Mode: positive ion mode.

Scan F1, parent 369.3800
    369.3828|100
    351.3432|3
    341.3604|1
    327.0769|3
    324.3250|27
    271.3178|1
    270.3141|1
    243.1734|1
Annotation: Tentative formulas, best first: C23H49N2O+, score 0.11. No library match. tR 38.5 min.

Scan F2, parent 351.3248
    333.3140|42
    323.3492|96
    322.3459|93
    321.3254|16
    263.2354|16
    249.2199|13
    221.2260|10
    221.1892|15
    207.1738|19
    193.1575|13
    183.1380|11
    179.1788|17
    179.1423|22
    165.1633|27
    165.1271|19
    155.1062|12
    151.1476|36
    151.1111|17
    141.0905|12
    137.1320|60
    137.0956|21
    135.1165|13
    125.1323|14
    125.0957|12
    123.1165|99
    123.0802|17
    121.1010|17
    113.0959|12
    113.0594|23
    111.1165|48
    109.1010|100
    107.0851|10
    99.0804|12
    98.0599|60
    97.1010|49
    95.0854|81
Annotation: Composition C23H43O2+; not identified further. A better scan would help confirm this. Estimated probability 0.96. tR 38.3 min.
Peaks:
333.3140 C23H41O+ (loss of H2O)
263.2354 C18H31O+ (loss of C5H12O)
249.2199 C17H29O+
221.2260 C16H29+
221.1892 C15H25O+
207.1738 C14H23O+
193.1575 C13H21O+
183.1380 C11H19O2+
179.1788 C13H23+
179.1423 C12H19O+
165.1633 C12H21+
165.1271 C11H17O+
155.1062 C9H15O2+
151.1476 C11H19+
151.1111 C10H15O+
141.0905 C8H13O2+
137.1320 C10H17+
137.0956 C9H13O+
135.1165 C10H15+
125.1323 C9H17+
125.0957 C8H13O+
123.1165 C9H15+
123.0802 C8H11O+
121.1010 C9H13+
113.0959 C7H13O+
113.0594 C6H9O2+
111.1165 C8H15+
109.1010 C8H13+
107.0851 C8H11+
99.0804 C6H11O+
97.1010 C7H13+
95.0854 C7H11+

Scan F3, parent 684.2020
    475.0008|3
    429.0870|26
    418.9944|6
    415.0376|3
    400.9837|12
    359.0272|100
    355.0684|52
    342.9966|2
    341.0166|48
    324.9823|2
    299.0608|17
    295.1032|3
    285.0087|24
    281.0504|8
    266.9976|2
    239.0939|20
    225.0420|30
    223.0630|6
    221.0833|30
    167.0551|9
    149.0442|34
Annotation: Reads as siloxane background ion. Estimated probability 0.95. tR 38.1 min.

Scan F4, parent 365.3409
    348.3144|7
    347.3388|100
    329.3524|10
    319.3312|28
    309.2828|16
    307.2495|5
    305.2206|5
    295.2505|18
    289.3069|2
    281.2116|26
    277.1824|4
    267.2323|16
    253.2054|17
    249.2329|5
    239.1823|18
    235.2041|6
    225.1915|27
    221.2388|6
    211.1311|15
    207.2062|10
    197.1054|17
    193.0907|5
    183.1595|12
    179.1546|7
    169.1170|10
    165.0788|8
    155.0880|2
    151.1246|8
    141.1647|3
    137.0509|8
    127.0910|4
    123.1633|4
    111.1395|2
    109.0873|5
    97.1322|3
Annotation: Composition C24H45O2+; not identified further. A better scan would help confirm this. Much of the strong signal is not assigned to this ion. tR 38.0 min.

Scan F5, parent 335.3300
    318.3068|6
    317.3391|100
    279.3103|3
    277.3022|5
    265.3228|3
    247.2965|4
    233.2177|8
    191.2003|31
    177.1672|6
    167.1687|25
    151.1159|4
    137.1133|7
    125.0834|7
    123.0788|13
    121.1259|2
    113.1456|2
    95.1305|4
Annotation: Composition C23H43O+; not identified further. A better scan would help confirm this. Much of the strong signal is not assigned to this ion. tR 38.7 min.

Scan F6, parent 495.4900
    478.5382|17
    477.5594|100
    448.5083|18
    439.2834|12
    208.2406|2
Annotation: Composition C31H63N2O2+; not identified further. A better scan would help confirm this. Much of the strong signal is not assigned to this ion. tR 37.8 min.

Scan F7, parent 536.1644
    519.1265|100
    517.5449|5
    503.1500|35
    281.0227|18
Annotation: Reads as siloxane background ion. A better scan would help confirm this. Estimated probability 0.93. tR 37.7 min.

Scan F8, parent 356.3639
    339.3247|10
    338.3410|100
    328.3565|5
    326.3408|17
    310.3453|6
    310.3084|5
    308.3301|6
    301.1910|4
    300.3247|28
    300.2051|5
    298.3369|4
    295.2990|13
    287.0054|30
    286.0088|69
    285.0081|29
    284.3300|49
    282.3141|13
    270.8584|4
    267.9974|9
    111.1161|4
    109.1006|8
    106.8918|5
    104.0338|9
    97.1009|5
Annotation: By mass alone: 109.1006 C8H13+, 104.0338 C3H6NO3+. No confident formula. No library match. tR 37.8 min.

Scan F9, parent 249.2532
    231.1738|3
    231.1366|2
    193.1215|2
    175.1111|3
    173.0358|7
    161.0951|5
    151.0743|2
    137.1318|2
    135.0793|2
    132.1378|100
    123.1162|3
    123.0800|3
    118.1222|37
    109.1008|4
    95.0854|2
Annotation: By mass alone: 132.1378 C7H18NO+, 118.1222 C6H16NO+. No confident formula. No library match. tR 38.5 min.

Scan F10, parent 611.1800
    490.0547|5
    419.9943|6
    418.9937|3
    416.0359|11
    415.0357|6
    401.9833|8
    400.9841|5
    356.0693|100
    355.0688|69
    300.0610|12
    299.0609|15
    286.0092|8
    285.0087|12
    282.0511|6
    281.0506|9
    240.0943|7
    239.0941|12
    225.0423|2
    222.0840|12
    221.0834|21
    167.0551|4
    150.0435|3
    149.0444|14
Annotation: Reads as siloxane background ion. Estimated probability 0.95. tR 38.3 min.

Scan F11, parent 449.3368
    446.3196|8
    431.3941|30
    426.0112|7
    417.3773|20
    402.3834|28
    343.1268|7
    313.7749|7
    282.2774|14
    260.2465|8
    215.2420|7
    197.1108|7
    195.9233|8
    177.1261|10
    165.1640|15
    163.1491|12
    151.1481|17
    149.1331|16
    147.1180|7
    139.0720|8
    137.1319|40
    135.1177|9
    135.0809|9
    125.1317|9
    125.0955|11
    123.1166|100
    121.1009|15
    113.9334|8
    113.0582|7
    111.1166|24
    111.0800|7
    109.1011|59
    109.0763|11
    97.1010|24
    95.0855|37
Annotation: By mass alone: 165.1640 C12H21+, 163.1491 C12H19+, 151.1481 C11H19+, 149.1331 C11H17+, 137.1319 C10H17+, 135.1177 C10H15+, 125.1317 C9H17+, 123.1166 C9H15+, 121.1009 C9H13+, 111.1166 C8H15+, 109.1011 C8H13+, 109.0763 C6H9N2+, 97.1010 C7H13+, 95.0855 C7H11+. Tentative formulas, best first: C26H45N2O4+, score 0.33. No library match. tR 38.1 min.

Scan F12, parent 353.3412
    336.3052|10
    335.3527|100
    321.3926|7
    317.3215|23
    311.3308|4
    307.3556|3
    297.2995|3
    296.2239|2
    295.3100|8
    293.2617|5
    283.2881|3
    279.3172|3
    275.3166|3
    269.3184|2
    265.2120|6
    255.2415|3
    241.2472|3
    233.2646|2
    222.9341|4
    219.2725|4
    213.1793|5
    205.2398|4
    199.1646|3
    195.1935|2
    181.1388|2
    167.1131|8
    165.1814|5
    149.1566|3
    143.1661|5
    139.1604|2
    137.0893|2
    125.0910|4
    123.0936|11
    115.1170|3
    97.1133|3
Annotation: Composition C23H45O2+; not identified further. A better scan would help confirm this. tR 38.2 min.

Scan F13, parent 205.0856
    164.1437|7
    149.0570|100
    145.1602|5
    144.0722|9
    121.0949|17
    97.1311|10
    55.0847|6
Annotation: Composition C12H13O3+; not identified further. A better scan would help confirm this. Much of the strong signal is not assigned to this ion. tR 38.6 min.

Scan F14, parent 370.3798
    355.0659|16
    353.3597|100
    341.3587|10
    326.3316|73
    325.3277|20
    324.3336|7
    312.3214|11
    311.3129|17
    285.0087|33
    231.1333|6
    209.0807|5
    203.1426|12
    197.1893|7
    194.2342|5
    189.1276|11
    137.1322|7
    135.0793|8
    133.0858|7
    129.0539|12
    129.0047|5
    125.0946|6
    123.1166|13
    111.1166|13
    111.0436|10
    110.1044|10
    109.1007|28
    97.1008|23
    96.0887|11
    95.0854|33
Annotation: By mass alone: 137.1322 C10H17+, 123.1166 C9H15+, 111.1166 C8H15+, 109.1007 C8H13+, 97.1008 C7H13+, 95.0854 C7H11+. No confident formula. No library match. tR 37.8 min.

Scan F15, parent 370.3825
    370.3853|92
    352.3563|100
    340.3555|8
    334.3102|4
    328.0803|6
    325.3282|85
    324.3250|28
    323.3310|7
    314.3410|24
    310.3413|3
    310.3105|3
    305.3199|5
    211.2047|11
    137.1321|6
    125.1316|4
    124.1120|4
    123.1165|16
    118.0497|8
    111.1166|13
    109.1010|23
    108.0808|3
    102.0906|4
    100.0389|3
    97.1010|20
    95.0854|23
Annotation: By mass alone: 137.1321 C10H17+, 123.1165 C9H15+, 118.0497 C4H8NO3+, 111.1166 C8H15+, 109.1010 C8H13+, 97.1010 C7H13+, 95.0854 C7H11+. No confident formula. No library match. tR 38.2 min.

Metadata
Organism: Homo sapiens
Instrument: LTQ Orbitrap Velos
Preparation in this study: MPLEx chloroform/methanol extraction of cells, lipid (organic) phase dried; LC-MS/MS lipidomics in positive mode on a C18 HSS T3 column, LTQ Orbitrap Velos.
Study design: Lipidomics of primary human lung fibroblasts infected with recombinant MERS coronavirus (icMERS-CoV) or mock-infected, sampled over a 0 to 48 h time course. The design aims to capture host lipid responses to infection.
Sample: time: 0 h; material: primary lung fibroblasts; method: lipidomics LC-MS/MS, HSST3 column, positive mode; treatment: icMERS-CoV infection
Study: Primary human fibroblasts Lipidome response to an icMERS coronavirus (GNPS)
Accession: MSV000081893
